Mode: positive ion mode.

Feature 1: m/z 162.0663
mz 95.061 intensity 5 C5H7N2+ (C3HNO lost)
mz 115.970 intensity 3
mz 116.071 intensity 6
mz 118.065 intensity 15
mz 120.056 intensity 33 C6H6N3+ (C2H2O lost)
mz 134.060 intensity 5
mz 138.986 intensity 6
mz 144.056 intensity 5 C8H6N3+ (H2O lost)
mz 145.065 intensity 3
mz 162.067 intensity 100 C8H8N3O+ (precursor)
Best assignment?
C8H8N3O+; most likely C8H7N3O as [M+H]+. No structure assigned. Eluted at 43 s.

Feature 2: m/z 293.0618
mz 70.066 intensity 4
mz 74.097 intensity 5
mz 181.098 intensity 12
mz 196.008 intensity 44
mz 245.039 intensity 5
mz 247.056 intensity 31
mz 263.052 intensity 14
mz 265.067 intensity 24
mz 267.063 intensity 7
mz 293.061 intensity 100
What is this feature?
Precursor loses CO to 265.067, CH2O to 263.052, CH2O2 to 247.056. Fragments with one fitting formula: 74.097 C4H12N+. Formula: undetermined. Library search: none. Eluted at 43 s.

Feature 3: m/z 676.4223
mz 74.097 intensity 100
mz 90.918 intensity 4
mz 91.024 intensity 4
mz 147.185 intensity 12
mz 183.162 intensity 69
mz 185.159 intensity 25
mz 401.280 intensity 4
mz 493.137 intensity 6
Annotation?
Fragments with one fitting formula: 74.097 C4H12N+. Tentative formulas, best first: C41H58NO7+ 0.10. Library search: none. Eluted at 48 s.

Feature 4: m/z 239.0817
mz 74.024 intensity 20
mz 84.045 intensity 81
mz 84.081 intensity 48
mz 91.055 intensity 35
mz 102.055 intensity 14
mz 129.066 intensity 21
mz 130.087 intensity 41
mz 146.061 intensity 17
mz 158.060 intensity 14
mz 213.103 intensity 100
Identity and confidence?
Fragments with one fitting formula: 129.066 C5H9N2O2+, 102.055 C4H8NO2+, 91.055 C7H7+, 84.081 C5H10N+, 84.045 C4H6NO+. Commonly read as 91.055 (benzyl or tropylium), 84.081 (lysine or pipecolate immonium), 84.045 (glutamate or glutamine fragment), though other structures fit. Formula: undetermined. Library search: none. Eluted at 54 s.

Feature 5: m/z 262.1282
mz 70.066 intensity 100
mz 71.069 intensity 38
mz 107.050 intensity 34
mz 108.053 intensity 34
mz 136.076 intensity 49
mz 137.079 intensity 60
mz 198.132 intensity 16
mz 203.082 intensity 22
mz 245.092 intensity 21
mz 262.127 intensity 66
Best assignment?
Fragments with one fitting formula: 136.076 C8H10NO+, 107.050 C7H7O+. Commonly read as 136.076 (tyrosine immonium), though other structures fit. Formula: undetermined. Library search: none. Eluted at 56 s.

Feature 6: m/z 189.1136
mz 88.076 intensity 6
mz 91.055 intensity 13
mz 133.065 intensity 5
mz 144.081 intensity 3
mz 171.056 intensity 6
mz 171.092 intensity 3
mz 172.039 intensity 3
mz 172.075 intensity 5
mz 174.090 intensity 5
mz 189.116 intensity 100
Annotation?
Fragments with one fitting formula: 144.081 C10H10N+, 133.065 C9H9O+. Formula: undetermined. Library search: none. Eluted at 78 s.

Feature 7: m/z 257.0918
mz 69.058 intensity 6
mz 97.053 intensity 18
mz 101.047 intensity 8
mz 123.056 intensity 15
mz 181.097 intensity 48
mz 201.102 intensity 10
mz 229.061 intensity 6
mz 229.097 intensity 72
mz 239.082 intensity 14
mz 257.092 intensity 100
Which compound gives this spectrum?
Precursor loses H2O to 239.082, CO to 229.097. Tentative formulas, best first: C14H13N2O3+ 0.89. Top candidate: [M+H]+ of C14H12N2O3. If C14H13N2O3+: peaks explained: 239.082 C14H11N2O2+, 229.097 C13H13N2O2+, 229.061 C12H9N2O3+, 123.056 C6H7N2O+. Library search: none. Eluted at 78 s.

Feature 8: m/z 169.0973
mz 70.066 intensity 100 C4H8N+ (C4H5NO2 lost)
mz 72.081 intensity 26 C4H10N+ (C4H3NO2 lost)
mz 98.061 intensity 21 C5H8NO+ (C3H5NO lost)
mz 99.056 intensity 16 C4H7N2O+ (C4H6O lost)
mz 113.108 intensity 47 C6H13N2+ (C2O2 lost)
mz 124.112 intensity 32
mz 141.066 intensity 29 C6H9N2O2+ (C2H4 lost)
mz 141.102 intensity 45 C7H13N2O+ (CO lost)
mz 141.138 intensity 13
mz 169.097 intensity 81 C8H13N2O2+ (precursor)
Annotation?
[M+H]+ of C8H12N2O2; best candidate, uncertain: Cyclo(-Ala-Pro), CC1N=C(O)C2CCCN2C1=O. Eluted at 81 s.
Candidates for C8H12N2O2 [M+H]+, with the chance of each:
- Cyclo(-Ala-Pro), CC1N=C(O)C2CCCN2C1=O, p=64%
- 3-methyl-6-propan-2-ylidenepiperazine-2,5-dione, CC(C)=C1NC(=O)C(C)NC1=O, p=3%
- none of these, p=33%

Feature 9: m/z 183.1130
mz 69.071 intensity 77 C5H9+
mz 70.066 intensity 9 C4H8N+
mz 74.097 intensity 27 C4H12N+
mz 86.097 intensity 23 C5H12N+ (C4H3NO2 lost)
mz 87.056 intensity 77 C3H7N2O+ (C6H8O lost)
mz 96.081 intensity 8 C6H10N+ (C3H5NO2 lost)
mz 99.056 intensity 85 C4H7N2O+ (C5H8O lost)
mz 127.123 intensity 65 C7H15N2+ (C2O2 lost)
mz 155.118 intensity 100 C8H15N2O+ (CO lost)
mz 183.113 intensity 22 C9H15N2O2+ (precursor)
What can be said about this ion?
Tentative composition C9H15N2O2+. Eluted at 82 s.
Candidates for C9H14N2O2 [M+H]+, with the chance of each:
- Cyclo-(dehydroAla-Ile), C=C1NC(=O)C(C(C)CC)NC1=O, p=8%
- Cyclo(dehydroala-Leu), C=C1NC(=O)C(CC(C)C)NC1=O, p=5%
- none of these, p=87%

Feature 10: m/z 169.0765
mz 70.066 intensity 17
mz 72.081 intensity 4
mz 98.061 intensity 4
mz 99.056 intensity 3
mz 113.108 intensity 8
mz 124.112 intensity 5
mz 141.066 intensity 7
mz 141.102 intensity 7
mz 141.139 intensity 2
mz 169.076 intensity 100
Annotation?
Tentative composition C11H9N2+. This spectrum alone may not be enough to confirm it. Eluted at 96 s.

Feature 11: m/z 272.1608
mz 69.071 intensity 4 C5H9+
mz 70.066 intensity 4
mz 72.081 intensity 3
mz 86.097 intensity 68 C5H12N+
mz 102.055 intensity 5 C4H8NO2+
mz 158.118 intensity 100 C8H16NO2+
mz 185.107 intensity 3
mz 186.113 intensity 4
mz 255.151 intensity 9
Best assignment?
Tentative composition C12H22N3O4+. Eluted at 96 s.

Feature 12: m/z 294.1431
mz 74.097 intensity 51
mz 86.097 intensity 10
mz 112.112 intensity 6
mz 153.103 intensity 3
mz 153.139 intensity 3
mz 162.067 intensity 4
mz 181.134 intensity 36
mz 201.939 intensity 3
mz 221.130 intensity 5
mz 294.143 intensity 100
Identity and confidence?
Fragments with one fitting formula: 153.139 C9H17N2+, 153.103 C8H13N2O+, 112.112 C7H14N+, 86.097 C5H12N+, 74.097 C4H12N+. Commonly read as 86.097 (leucine or isoleucine immonium), though other structures fit. Formula: undetermined. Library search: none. Eluted at 96 s.

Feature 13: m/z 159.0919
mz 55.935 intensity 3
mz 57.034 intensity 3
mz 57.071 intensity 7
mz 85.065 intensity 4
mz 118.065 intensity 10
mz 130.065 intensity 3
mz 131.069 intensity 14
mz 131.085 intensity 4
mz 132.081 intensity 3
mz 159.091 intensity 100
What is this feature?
Tentative composition C10H11N2+. This spectrum alone may not be enough to confirm it. Eluted at 97 s.

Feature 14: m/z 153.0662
mz 69.045 intensity 7 C3H5N2+ (C4H4O2 lost)
mz 70.066 intensity 10 C4H8N+ (C3HNO2 lost)
mz 83.061 intensity 31 C4H7N2+ (C3H2O2 lost)
mz 97.077 intensity 26 C5H9N2+ (C2O2 lost)
mz 111.092 intensity 4
mz 124.112 intensity 9
mz 125.071 intensity 37 C6H9N2O+ (CO lost)
mz 135.092 intensity 43
mz 138.079 intensity 9
mz 153.066 intensity 100 C7H9N2O2+ (precursor)
Identity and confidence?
Ion formula C7H9N2O2+; adduct and structure open. Eluted at 103 s.

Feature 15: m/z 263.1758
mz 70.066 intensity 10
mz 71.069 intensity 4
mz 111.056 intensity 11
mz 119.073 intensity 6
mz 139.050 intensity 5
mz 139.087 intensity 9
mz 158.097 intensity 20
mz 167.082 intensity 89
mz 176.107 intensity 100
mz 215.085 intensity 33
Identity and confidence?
Fragments with one fitting formula: 167.082 C8H11N2O2+, 158.097 C11H12N+, 139.087 C7H11N2O+, 139.050 C6H7N2O2+, 111.056 C5H7N2O+. Formula: undetermined. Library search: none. Eluted at 103 s.

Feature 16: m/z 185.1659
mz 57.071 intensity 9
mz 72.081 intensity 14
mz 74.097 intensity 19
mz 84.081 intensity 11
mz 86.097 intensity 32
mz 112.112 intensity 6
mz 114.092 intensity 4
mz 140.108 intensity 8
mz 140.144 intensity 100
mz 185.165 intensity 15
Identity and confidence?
Precursor loses CH3NO to 140.144. Fragments with one fitting formula: 140.144 C9H18N+, 140.108 C8H14NO+, 112.112 C7H14N+, 86.097 C5H12N+, 84.081 C5H10N+. Commonly read as 86.097 (leucine or isoleucine immonium), though other structures fit. Formula: undetermined. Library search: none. Eluted at 120 s.

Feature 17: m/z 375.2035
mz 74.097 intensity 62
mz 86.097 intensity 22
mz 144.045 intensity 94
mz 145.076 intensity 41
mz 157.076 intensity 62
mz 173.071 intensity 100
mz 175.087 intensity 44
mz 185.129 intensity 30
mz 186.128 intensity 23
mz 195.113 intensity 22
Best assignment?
Fragments with one fitting formula: 157.076 C10H9N2+, 145.076 C9H9N2+, 86.097 C5H12N+. Commonly read as 86.097 (leucine or isoleucine immonium), though other structures fit. Formula: undetermined. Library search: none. Eluted at 122 s.

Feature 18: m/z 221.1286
mz 73.048 intensity 11
mz 91.054 intensity 100 C7H7+
mz 108.045 intensity 12 C6H6NO+
mz 119.050 intensity 8 C8H7O+
mz 122.060 intensity 12 C7H8NO+ (C5H9NO lost)
mz 148.112 intensity 48 C10H14N+ (C2H3NO2 lost)
mz 176.108 intensity 23 C11H14NO+ (CH3NO lost)
mz 176.144 intensity 7
mz 204.101 intensity 8
mz 221.129 intensity 18 C12H17N2O2+ (precursor)
What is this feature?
C12H17N2O2+; most likely C12H16N2O2 as [M+H]+. No structure assigned. Eluted at 124 s.

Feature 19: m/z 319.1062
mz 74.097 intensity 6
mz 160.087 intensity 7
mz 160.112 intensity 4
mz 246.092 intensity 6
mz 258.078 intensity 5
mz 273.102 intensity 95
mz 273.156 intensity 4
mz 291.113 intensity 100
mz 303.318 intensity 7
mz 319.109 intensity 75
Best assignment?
Precursor loses CO to 291.113, CH2O2 to 273.102. Fragments with one fitting formula: 160.087 C9H10N3+. Formula: undetermined. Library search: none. Eluted at 132 s.

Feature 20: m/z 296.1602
mz 122.060 intensity 10 C7H8NO+
mz 122.097 intensity 7 C8H12N+
mz 138.128 intensity 12 C9H16N+
mz 139.087 intensity 16 C7H11N2O+
mz 150.055 intensity 17 C8H8NO2+
mz 150.128 intensity 100 C10H16N+
mz 222.160 intensity 17 C12H20N3O+ (C2H2O3 lost)
mz 223.144 intensity 32 C12H19N2O2+ (C2H3NO2 lost)
mz 251.139 intensity 35 C13H19N2O3+ (CH3NO lost)
mz 268.165 intensity 11
Annotation?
Tentative composition C14H22N3O4+. Eluted at 135 s.

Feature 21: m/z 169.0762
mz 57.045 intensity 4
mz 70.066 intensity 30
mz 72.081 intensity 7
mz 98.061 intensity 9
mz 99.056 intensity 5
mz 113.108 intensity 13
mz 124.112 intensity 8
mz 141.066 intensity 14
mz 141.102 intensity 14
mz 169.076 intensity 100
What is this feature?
Tentative composition C11H9N2+. This ion alone may not settle the call. Eluted at 135 s.

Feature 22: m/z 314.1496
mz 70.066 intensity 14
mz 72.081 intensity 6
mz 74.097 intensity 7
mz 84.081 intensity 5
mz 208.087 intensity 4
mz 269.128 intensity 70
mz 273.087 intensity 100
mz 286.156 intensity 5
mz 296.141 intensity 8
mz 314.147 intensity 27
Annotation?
Tentative composition C17H20N3O3+. This scan alone may not settle the call. Eluted at 138 s.

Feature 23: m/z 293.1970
mz 74.097 intensity 5 C4H12N+
mz 91.055 intensity 10 C7H7+
mz 121.065 intensity 52 C8H9O+
mz 135.092 intensity 80 C8H11N2+
mz 146.024 intensity 100
mz 153.102 intensity 10 C8H13N2O+
mz 163.087 intensity 27 C9H11N2O+
mz 173.108 intensity 53 C11H13N2+
mz 248.176 intensity 25 C14H22N3O+ (CH3NO lost)
mz 265.097 intensity 12
Which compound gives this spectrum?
Tentative composition C15H25N4O2+. This ion alone may not settle the call. Eluted at 141 s.

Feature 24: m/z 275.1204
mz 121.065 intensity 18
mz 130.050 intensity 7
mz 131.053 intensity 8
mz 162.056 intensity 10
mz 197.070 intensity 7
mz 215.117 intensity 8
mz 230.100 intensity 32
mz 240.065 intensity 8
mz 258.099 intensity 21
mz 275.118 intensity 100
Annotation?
Precursor loses CH3NO to 230.100. Fragments with one fitting formula: 121.065 C8H9O+. Formula: undetermined. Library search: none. Eluted at 143 s.

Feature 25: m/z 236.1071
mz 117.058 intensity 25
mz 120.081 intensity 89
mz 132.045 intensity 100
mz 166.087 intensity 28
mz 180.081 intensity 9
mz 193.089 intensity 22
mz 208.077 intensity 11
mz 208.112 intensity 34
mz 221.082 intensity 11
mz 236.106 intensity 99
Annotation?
Precursor loses CO to 208.112, C2H4 to 208.077. Formula: undetermined. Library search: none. Eluted at 157 s.

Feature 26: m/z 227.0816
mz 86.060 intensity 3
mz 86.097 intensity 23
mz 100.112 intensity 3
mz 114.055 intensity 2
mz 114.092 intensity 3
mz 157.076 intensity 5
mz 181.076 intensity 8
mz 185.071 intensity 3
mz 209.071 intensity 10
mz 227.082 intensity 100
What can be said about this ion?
Tentative composition C13H11N2O2+. Eluted at 169 s.

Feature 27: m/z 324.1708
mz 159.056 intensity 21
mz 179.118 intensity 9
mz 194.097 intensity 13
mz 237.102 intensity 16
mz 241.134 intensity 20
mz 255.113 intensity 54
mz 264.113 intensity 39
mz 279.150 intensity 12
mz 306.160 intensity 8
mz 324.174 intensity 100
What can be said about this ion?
Precursor loses H2O to 306.160, CH3NO to 279.150. Formula: undetermined. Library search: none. Eluted at 172 s.

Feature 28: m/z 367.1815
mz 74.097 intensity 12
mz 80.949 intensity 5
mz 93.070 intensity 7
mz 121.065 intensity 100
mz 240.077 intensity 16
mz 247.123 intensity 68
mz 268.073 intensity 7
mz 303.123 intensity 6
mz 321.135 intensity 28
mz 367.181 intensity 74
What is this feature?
Fragments with one fitting formula: 121.065 C8H9O+, 93.070 C7H9+, 74.097 C4H12N+. Formula: undetermined. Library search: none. Eluted at 191 s.

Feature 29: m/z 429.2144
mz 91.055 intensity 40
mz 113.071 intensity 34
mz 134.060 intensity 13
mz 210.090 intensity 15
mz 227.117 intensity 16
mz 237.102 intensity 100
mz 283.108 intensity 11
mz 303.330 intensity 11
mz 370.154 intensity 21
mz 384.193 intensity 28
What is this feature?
Precursor loses CH3NO to 384.193. Fragments with one fitting formula: 113.071 C5H9N2O+, 91.055 C7H7+. Commonly read as 91.055 (benzyl or tropylium), though other structures fit. Formula: undetermined. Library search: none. Eluted at 195 s.

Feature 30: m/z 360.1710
mz 70.066 intensity 83 C4H8N+
mz 74.097 intensity 16 C4H12N+
mz 144.045 intensity 8 C9H6NO+
mz 193.101 intensity 9 C15H13+
mz 235.123 intensity 28 C16H15N2+
mz 240.113 intensity 22 C14H14N3O+
mz 263.117 intensity 36
mz 268.108 intensity 20
mz 269.116 intensity 100 C15H15N3O2+•
mz 360.171 intensity 86 C22H22N3O2+ (precursor)
Which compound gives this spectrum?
C22H22N3O2+; most likely C22H21N3O2 as [M+H]+. No structure assigned. Eluted at 197 s.

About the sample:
Organism: Bacillus subtilis
Study design: Bacillus subtilis was exposed to the antibiotics sulfamethoxazole and sulfadimethoxine and the pesticide asulam to look for biotransformation products. Chemical proportionality analysis was used to link parent compounds to their metabolites. Controls without xenobiotic were run alongside.
Treatment: sulfadimethoxine
Dataset: ChemProp2-Xenobiotic Metabolism
